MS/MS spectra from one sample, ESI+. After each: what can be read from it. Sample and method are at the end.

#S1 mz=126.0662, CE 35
+++, >25%: 126.0663 [precursor]. ++, 5-25%: 109.0398 [C5H5N2O+ (NH3 lost)]. +, <5%: 75.0863 80.1001 81.0452 [C4H5N2+ (CH3NO lost)] 83.0609 [C4H7N2+ (HNCO lost)] 85.0762 94.8630 98.0603 98.0964 108.0558 [C5H6N3+ (H2O lost)] 116.9396.
Interpretation: Tentatively 5-methylcytosine, Cc1cnc(=O)[nH]c1N (C5H7N3O, [M+H]+). Estimated probability 0.56. Retention time: 336 s.
Possible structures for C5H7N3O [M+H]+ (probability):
5-methylcytosine, Cc1cnc(=O)[nH]c1N 0.56
1-Methylcytosine, Cn1ccc(N)nc1=O 0.24
3-Methylcytosine, Cn1c(N)ccnc1=O 0.04
not listed 0.16

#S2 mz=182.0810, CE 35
+++, >25%: 182.0811 [precursor]. ++, 5-25%: 103.0392 [C4H7O3+ (C5H5N lost)] 123.0439 [C7H7O2+ (C2H5NO lost)] 135.9918 136.0757 [C8H10NO+ (CH2O2 lost)] 137.0459 139.1230 140.9592 165.0545 [C9H9O3+ (NH3 lost)] 165.0760 167.0577 [C8H9NO3+•]. +, <5%: 107.0705 126.0663 147.0441 [C9H7O2+ (H2O + NH3 lost)].
Interpretation: Ion C9H12NO3+, likely [M+H]+ of C9H11NO3; structure open. Estimated probability 0.85. The spectrum may be mixed. Retention time: 391 s.
Possible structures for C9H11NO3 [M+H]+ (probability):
Tyrosine, NC(Cc1ccc(O)cc1)C(=O)O 0.33
o-Tyrosine, NC(Cc1ccccc1O)C(=O)O 0.08
not listed 0.59

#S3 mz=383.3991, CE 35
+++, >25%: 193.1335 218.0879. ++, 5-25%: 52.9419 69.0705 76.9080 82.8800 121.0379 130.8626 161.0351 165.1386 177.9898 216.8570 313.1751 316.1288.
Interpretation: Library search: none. Formula: undetermined. By mass alone: 165.1386 C10H17N2+, 69.0705 C5H9+. Retention time: 405 s.

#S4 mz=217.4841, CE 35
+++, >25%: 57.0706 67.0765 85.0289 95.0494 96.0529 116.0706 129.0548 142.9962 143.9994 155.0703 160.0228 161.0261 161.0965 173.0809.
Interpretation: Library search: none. Formula: undetermined. Retention time: 374 s.

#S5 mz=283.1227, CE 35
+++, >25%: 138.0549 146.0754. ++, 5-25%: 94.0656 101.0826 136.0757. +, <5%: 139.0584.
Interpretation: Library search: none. Tentative formulas, best first: C12H19N4O2S+ 0.09. By mass alone: 138.0549 C7H8NO2+, 136.0757 C8H10NO+, 101.0826 C3H9N4+, 94.0656 C6H8N+. Possible markers: 136.0757 (tyrosine immonium). Retention time: 368 s.

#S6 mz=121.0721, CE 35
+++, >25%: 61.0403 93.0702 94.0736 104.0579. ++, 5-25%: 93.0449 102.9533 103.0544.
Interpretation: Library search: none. Formula: undetermined. Retention time: 376 s.

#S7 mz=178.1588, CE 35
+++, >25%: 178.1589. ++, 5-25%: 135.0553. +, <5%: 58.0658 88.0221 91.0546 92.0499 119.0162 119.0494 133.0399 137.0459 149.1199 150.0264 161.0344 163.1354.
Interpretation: Best ion formula, uncertain: C12H20N+. Retention time: 386 s.

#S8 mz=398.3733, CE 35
+++, >25%: 338.3412. ++, 5-25%: 58.0202 61.0404 69.0706 [C5H9+] 81.0704 [C6H9+] 82.9886 83.0861 [C6H11+] 84.0813 [C5H10N+] 97.1016 [C7H13+] 109.1014 [C8H13+] 111.1173 [C8H15+] 114.0918 [C6H12NO+] 321.3145 337.2822.
Interpretation: Best ion formula, uncertain: C23H48N3O2+. Estimated probability 0.60. Retention time: 393 s.

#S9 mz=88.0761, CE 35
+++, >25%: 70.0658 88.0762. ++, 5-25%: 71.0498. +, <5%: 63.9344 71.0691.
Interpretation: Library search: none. Formula: undetermined. Mass differences fit NH3 to 71.0498, H2O to 70.0658. By mass alone: 71.0498 C4H7O+, 70.0658 C4H8N+. Possible markers: 70.0658 (proline immonium). Retention time: 339 s.

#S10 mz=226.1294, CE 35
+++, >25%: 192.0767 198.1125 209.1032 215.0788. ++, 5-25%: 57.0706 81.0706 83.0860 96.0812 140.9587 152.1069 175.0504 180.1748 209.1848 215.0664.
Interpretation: The ion is C9H16N5O2+. Another ion of the same compound would help confirm this. Retention time: 337 s.

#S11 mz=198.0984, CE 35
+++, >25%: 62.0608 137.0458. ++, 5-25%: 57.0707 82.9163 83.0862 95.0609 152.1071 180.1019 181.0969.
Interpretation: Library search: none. Formula: undetermined. By mass alone: 152.1071 C9H14NO+, 137.0458 C5H5N4O+, 95.0609 C5H7N2+. The spectrum may be mixed. Retention time: 411 s.

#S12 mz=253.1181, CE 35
+++, >25%: 136.0759 [C8H10NO+] 165.0548 [C9H9O3+ (C3H8N2O lost)] 182.0814 [C9H12NO3+ (C3H5NO lost)]. ++, 5-25%: 87.8655 94.9877 128.9541 137.0460 157.0964 197.1286 [C10H17N2O2+ (C2O2 lost)] 225.2420 226.7791 235.7720 253.1178 [precursor].
Interpretation: [M+H]+ of C12H16N2O4; a weak lead is CC(N)C(=O)NC(Cc1ccc(O)cc1)C(=O)O or something close to it. Class: Carboxylic acids and derivatives. Estimated probability 0.51. Retention time: 410 s.
Possible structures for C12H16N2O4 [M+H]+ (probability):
CC(N)C(=O)NC(Cc1ccc(O)cc1)C(=O)O 0.51
H-Beta-Ala-Tyr-OH, NCCC(=O)NC(Cc1ccc(O)cc1)C(=O)O 0.03
not listed 0.46

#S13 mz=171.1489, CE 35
+++, >25%: 125.1074 [C7H13N2+ (C2H6O lost)]. ++, 5-25%: 72.0451 [C3H6NO+ (C6H13N lost)] 89.0715 [C3H9N2O+ (C6H10 lost)] 171.1490 [precursor].
Interpretation: Ion C9H19N2O+, likely [M+H]+ of C9H18N2O; structure open. Estimated probability 0.82. The spectrum may be mixed. Retention time: 394 s.

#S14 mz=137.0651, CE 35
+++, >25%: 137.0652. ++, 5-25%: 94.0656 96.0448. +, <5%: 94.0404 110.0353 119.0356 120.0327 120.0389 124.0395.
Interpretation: Best ion formula, uncertain: C5H6N5+. The selected precursor is its M+1 isotope peak. The spectrum may be mixed. Retention time: 348 s.

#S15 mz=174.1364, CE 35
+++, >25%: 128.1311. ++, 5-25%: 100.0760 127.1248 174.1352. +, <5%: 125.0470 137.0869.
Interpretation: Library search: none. Formula: undetermined. Mass differences fit CH2O2 to 128.1311. By mass alone: 100.0760 C5H10NO+. The spectrum may be mixed. Retention time: 402 s.

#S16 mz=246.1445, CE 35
+++, >25%: 72.0814 [C4H10N+] 86.0969 [C5H12N+] 130.0500 [C5H8NO3+] 147.0763 [C5H11N2O3+ (C5H9NO lost)] 246.1447 [precursor]. ++, 5-25%: 69.0706 [C5H9+] 84.0449 [C4H6NO+] 101.0711 [C4H9N2O+] 133.0609 [C4H9N2O3+] 166.0859 [C9H12NO2+ (CH8N2O2 lost)] 228.1341 [C10H18N3O3+ (H2O lost)] 229.1177. +, <5%: 60.0458 132.1020 [C6H14NO2+].
Interpretation: [M+H]+ of C10H19N3O4; a weak lead is H-Val-Gln-OH, CC(C)C(N)C(=O)NC(CCC(N)=O)C(=O)O or something close to it. Class: Carboxylic acids and derivatives. Estimated probability 0.53. Retention time: 392 s.
Possible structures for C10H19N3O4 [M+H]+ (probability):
H-Val-Gln-OH, CC(C)C(N)C(=O)NC(CCC(N)=O)C(=O)O 0.53
not listed 0.47

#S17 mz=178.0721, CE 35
+++, >25%: 137.0458 [C5H5N4O+ (C2H3N lost)]. ++, 5-25%: 88.0222 119.0493 149.1201. +, <5%: 58.0659 150.0267 163.1355.
Interpretation: Best ion formula, uncertain: C7H8N5O+. Estimated probability 0.65. The spectrum may be mixed. Retention time: 419 s.

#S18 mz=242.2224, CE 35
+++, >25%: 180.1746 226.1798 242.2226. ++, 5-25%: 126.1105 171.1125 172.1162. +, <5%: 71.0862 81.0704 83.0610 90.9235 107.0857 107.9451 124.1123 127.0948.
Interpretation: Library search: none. Formula: undetermined. By mass alone: 124.1123 C8H14N+, 83.0610 C4H7N2+, 81.0704 C6H9+. Retention time: 408 s.

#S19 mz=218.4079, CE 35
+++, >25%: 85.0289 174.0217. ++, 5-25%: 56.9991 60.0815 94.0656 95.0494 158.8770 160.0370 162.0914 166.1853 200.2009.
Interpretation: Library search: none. Formula: undetermined. Retention time: 367 s.

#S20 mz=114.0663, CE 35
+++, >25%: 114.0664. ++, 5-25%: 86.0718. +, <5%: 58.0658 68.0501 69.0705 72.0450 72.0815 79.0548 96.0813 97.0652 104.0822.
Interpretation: Tentatively Creatinine, CN1CC(=O)NC1=N (C4H7N3O, [M+H]+). Retention time: 343 s.

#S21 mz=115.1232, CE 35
+++, >25%: 72.0814 [C4H10N+ (C2H5N lost)] 115.1232 [precursor]. ++, 5-25%: 55.0550 [C4H7+ (C2H8N2 lost)] 70.0658 [C4H8N+ (C2H7N lost)] 98.0967 [C6H12N+ (NH3 lost)]. +, <5%: 54.0604 75.8970 83.0782 85.1095 91.0034 94.0135.
Interpretation: Ion C6H15N2+, likely [M+H]+ of C6H14N2; structure open. Estimated probability 0.72. Retention time: 421 s.
Possible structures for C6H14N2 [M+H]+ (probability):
2,4,5-trimethylimidazolidine, CC1NC(C)C(C)N1 0.05
2-methyl-1,3-diazepane, CC1NCCCCN1 0.04
N'-ethenylbutane-1,4-diamine, C=CNCCCCN 0.04
2-(aziridin-1-yl)-2-methylpropan-1-amine, CC(C)(CN)N1CC1 0.03
not listed 0.84

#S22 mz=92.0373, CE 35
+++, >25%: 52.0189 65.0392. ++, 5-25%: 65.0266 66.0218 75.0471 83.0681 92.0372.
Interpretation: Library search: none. Formula: undetermined. Mass differences fit HCN to 65.0266. Retention time: 366 s.

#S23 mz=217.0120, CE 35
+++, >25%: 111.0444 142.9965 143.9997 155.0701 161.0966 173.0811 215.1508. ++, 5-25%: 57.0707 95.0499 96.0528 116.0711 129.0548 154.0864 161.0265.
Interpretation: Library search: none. Formula: undetermined. Retention time: 359 s.

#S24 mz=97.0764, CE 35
+++, >25%: 97.0764 [precursor]. ++, 5-25%: 56.0502 [C3H6N+ (C2H3N lost)] 70.0657 [C4H8N+ (HCN lost)]. +, <5%: 60.9684 69.0451 [C3H5N2+ (C2H4 lost)].
Interpretation: Best ion formula, uncertain: C5H9N2+. Estimated probability 0.61. Retention time: 352 s.
Possible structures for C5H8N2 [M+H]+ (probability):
1,2-Dimethylimidazole, Cc1nccn1C 0.26
not listed 0.74

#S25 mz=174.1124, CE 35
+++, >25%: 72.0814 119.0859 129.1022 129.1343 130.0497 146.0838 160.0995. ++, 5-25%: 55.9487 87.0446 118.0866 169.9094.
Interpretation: Best ion formula, uncertain: C8H16NO3+. Some main peaks are unassigned, so the spectrum may be mixed. The spectrum may be mixed. Retention time: 415 s.

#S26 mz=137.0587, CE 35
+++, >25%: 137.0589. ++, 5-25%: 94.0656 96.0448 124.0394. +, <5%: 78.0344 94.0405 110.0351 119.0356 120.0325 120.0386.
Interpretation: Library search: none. Formula: undetermined. By mass alone: 110.0351 C4H4N3O+, 96.0448 C5H6NO+, 78.0344 C5H4N+. The spectrum may be mixed. Retention time: 349 s.

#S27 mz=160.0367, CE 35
+++, >25%: 116.0473 [C6H7NNa+ (CO2 lost)]. ++, 5-25%: 95.0496 [C6H7O+ (CNNaO lost)] 160.0369 [precursor].
Interpretation: Likely phenylcarbamic acid, O=C(O)Nc1ccccc1 (C7H7NO2, [M+Na]+). Estimated probability 0.71. Retention time: 362 s.
Possible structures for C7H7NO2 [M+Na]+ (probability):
phenylcarbamic acid, O=C(O)Nc1ccccc1 0.71
not listed 0.29

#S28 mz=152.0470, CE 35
+++, >25%: 152.0471 [precursor]. ++, 5-25%: 58.0659 [C3H8N+ (C3H3KO lost)] 59.0737.
Interpretation: Tentatively Caprolactam, OC1=NCCCCC1 (C6H11NO, [M+K]+). Another ion of the same compound would help confirm this. Estimated probability 0.67. Retention time: 351 s.

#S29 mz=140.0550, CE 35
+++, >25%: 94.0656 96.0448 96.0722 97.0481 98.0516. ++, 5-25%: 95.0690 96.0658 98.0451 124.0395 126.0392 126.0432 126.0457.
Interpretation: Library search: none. Formula: undetermined. By mass alone: 94.0656 C6H8N+. The spectrum may be mixed. Retention time: 364 s.

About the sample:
Mass spectrometer: Q Exactive
Material: marine particulate matter on filter
Method: HILIC positive mode DDA
Latitude and longitude as deposited: 48.15 N, 123.01 W
Time: 96 hours
Setting: Puget Sound seawater, 8 m depth, summer
Treatment: 13C7,15N-labelled homarine
Dose: 90 nM
Project: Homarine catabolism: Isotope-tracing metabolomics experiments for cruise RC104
